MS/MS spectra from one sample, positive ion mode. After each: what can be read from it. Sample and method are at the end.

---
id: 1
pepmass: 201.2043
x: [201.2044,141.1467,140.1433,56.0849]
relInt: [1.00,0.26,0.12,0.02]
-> The ion is C12H26NO+. What was isolated is the M+1 isotope of that ion. tR 14.9 min. Energy setting: 21.

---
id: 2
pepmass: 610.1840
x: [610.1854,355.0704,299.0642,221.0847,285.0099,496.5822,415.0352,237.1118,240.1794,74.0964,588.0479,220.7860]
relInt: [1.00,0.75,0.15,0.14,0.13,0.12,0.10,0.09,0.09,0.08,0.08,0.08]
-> Likely siloxane background ion. This scan alone may not settle the call. (p = 0.93). tR 15.0 min. Energy setting: 21.

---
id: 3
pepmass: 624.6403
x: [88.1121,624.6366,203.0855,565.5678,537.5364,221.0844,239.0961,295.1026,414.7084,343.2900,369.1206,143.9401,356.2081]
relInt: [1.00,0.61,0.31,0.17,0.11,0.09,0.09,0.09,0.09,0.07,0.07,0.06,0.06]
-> Neutral losses: C3H9N to 565.5678. Ranked ion formulas (unconfirmed): C39H82N3O2+ (score 0.43, explains 51%). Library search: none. tR 15.0 min. Energy setting: 21.

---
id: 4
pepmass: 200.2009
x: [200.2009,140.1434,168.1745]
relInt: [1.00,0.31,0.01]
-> C12H26NO+; most likely C12H25NO as [M+H]+. No structure assigned. (p = 0.76). tR 15.0 min. Energy setting: 21.
Annotated peaks: 200.2009 C12H26NO+ (precursor); 140.1434 C9H18N+ loss of C3H8O

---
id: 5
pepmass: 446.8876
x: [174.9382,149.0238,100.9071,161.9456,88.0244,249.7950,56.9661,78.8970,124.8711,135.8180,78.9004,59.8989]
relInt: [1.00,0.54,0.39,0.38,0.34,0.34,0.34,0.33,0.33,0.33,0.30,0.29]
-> Likely inorganic or metal-containing ion. (p = 0.65). tR 15.0 min. Energy setting: 21.

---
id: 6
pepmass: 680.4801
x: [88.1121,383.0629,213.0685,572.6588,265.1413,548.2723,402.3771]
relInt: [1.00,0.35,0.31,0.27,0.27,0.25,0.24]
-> The ion is C42H67NO4P+. Another ion of the same compound would help confirm this. tR 15.1 min. Energy setting: 21.

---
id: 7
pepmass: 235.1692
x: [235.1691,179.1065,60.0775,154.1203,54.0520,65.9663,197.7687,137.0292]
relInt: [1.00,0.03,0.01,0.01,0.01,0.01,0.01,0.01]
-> Best ion formula, uncertain: C15H23O2+. tR 15.1 min. Energy setting: 21.

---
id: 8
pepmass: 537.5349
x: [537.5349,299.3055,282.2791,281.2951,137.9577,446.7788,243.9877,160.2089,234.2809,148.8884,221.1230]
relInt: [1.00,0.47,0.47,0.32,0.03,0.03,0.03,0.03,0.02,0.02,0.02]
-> Likely N-[2-(hexadecanoylamino)ethyl]hexadecanamide, CCCCCCCCCCCCCCCC(=O)NCCNC(=O)CCCCCCCCCCCCCCC or a close isomer (C34H68N2O2, [M+H]+). (p = 0.71). tR 15.1 min. Energy setting: 21.
Annotated peaks: 537.5349 C34H69N2O2+ (precursor); 299.3055 C18H39N2O+; 282.2791 C18H36NO+; 281.2951 C18H37N2+
Ranked candidates for C34H68N2O2 [M+H]+: N-[2-(hexadecanoylamino)ethyl]hexadecanamide, CCCCCCCCCCCCCCCC(=O)NCCNC(=O)CCCCCCCCCCCCCCC: 71%; 2-hexyl-N-[2-(2-hexyldecanoylamino)ethyl]decanamide, CCCCCCCCC(CCCCCC)C(=O)NCCNC(=O)C(CCCCCC)CCCCCCCC: 4%; something else: 25%

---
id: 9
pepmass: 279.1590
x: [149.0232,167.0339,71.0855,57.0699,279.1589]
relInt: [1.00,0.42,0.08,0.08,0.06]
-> Tentatively MEHP, CCCCC(CC)COC(=O)c1ccccc1C(=O)O (C16H22O4, [M+H]+). (p = 0.67). tR 15.1 min. Energy setting: 21.
Annotated peaks: 279.1589 C16H23O4+ (precursor); 167.0339 C8H7O4+; 149.0232 C8H5O3+; 71.0855 C5H11+; 57.0699 C4H9+
Ranked candidates for C16H22O4 [M+H]+: MEHP, CCCCC(CC)COC(=O)c1ccccc1C(=O)O: 67%; Octyl hydrogen phthalate, CCCCCCCCOC(=O)c1ccccc1C(=O)O: 4%; something else: 29%

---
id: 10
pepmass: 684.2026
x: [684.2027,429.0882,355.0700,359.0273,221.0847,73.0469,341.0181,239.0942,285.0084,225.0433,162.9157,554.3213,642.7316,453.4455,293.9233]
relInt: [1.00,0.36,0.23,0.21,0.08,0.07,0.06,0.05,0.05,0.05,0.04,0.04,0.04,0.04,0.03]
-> Likely siloxane background ion. (p = 0.95). tR 15.1 min. Energy setting: 21.

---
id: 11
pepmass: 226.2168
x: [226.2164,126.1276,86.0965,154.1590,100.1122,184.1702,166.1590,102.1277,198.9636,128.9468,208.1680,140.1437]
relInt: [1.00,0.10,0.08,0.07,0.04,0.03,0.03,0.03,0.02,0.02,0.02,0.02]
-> Neutral losses: C3H6 to 184.1702. No confident formula. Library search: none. The spectrum may be mixed. tR 15.1 min. Energy setting: 21.

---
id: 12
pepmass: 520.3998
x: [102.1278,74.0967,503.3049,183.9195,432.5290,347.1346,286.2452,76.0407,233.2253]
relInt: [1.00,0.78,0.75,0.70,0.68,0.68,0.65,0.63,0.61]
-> Best ion formula, uncertain: C31H54NO5+. Much of the strong signal is not assigned to this ion. tR 15.1 min. Energy setting: 21.

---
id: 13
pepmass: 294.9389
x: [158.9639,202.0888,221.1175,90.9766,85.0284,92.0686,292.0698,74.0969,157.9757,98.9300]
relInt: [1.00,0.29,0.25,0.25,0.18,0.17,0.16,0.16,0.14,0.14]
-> Likely inorganic or metal-containing ion. (p = 0.80). tR 15.1 min. Energy setting: 21.

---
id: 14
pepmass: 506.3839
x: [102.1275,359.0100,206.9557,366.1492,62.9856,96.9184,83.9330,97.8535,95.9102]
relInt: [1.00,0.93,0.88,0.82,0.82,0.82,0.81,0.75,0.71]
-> Best ion formula, uncertain: C30H52NO5+. Much of the strong signal is not assigned to this ion. tR 15.2 min. Energy setting: 21.

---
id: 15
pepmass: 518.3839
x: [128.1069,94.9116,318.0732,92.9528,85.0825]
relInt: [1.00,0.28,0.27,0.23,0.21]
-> Best ion formula, uncertain: C31H52NO5+. Much of the strong signal is not assigned to this ion. tR 15.2 min. Energy setting: 21.

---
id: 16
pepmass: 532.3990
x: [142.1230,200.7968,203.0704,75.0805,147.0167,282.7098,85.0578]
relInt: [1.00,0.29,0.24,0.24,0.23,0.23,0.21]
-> Ranked ion formulas (unconfirmed): C32H54NO5+ (score 0.51, explains 50%). If C32H54NO5+: main product ions: 203.0704 C12H11O3+, 75.0805 C4H11O+. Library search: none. The spectrum may be mixed. tR 15.2 min. Energy setting: 21.

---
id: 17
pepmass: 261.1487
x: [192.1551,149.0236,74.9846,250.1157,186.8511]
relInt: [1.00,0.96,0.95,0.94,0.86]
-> Best ion formula, uncertain: C16H21O3+. This scan alone may not settle the call. tR 15.2 min. Energy setting: 21.

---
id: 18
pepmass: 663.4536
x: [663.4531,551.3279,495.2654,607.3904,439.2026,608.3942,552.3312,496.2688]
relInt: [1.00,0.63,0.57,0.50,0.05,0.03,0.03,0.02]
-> [M+H]+ of C42H63O4P, probably Tris(2,4-di-tert-butylphenyl)phosphate, CC(C)(C)c1ccc(OP(=O)(Oc2ccc(C(C)(C)C)cc2C(C)(C)C)Oc2ccc(C(C)(C)C)cc2C(C)(C)C)c(C(C)(C)C)c1. (p = 0.81). tR 15.2 min. Energy setting: 21.
Annotated peaks: 663.4531 C42H64O4P+ (precursor); 607.3904 C38H56O4P+ loss of C4H8; 551.3279 C34H48O4P+; 495.2654 C30H40O4P+; 439.2026 C26H32O4P+
Ranked candidates for C42H63O4P [M+H]+: Tris(2,4-di-tert-butylphenyl)phosphate, CC(C)(C)c1ccc(OP(=O)(Oc2ccc(C(C)(C)C)cc2C(C)(C)C)Oc2ccc(C(C)(C)C)cc2C(C)(C)C)c(C(C)(C)C)c1: 81%; something else: 19%

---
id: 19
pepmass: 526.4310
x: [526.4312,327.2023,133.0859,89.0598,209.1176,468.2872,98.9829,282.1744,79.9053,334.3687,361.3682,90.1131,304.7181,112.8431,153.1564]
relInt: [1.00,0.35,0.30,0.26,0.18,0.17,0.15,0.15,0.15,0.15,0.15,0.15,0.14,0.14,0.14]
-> The ion is C27H60NO8+. This scan alone may not settle the call. tR 15.2 min. Energy setting: 21.

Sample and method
Organism: Homo sapiens; human cytomegalovirus
Acquired on: Thermo Orbitrap Exploris 240
Sample metadata: treatment: HCMV infection with phosphonoacetic acid; material: cultured primary fibroblast cells; dose: 100 ug/mL; method: positive mode, reversed phase C18; time: 72 hours post infection; strain: primary human foreskin fibroblasts (HFF)
Study: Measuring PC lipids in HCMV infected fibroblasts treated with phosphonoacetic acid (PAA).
